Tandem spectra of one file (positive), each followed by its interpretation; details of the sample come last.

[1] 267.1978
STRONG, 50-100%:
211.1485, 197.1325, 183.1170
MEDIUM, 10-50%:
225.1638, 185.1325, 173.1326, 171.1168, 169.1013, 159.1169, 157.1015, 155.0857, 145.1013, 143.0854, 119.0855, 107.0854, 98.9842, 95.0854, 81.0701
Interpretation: No annotation. Eluted at 5.6 min.

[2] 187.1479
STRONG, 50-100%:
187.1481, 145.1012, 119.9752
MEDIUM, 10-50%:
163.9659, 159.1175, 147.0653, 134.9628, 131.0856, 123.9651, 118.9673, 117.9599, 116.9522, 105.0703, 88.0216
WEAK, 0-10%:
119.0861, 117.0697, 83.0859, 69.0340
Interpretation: Best ion formula, uncertain: C14H19+. Eluted at 5.6 min.

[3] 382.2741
STRONG, 50-100%:
382.2743 [C25H36NO2+ precursor]
MEDIUM, 10-50%:
326.2113 [C21H28NO2+], 273.1720 [C17H23NO2+•]
WEAK, 0-10%:
300.1934, 281.2124, 280.2044, 274.1774, 272.1642 [C17H22NO2+], 270.1495 [C17H20NO2+], 258.1482 [C16H20NO2+], 244.1330 [C15H18NO2+], 232.1329 [C14H18NO2+], 231.1248, 230.1177 [C14H16NO2+], 228.1750 [C16H22N+], 226.1585 [C16H20N+], 225.1498, 109.1013 [C8H13+]
Interpretation: Best ion formula, uncertain: C25H36NO2+. Estimated probability 0.78. Eluted at 5.5 min.

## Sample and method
Source given for the study: environmental samples
Instrument: Q Exactive
Preparation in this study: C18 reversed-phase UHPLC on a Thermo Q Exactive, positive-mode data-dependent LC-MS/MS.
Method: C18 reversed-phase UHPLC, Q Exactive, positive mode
Study: EMP 500 Metabolomics
Accession: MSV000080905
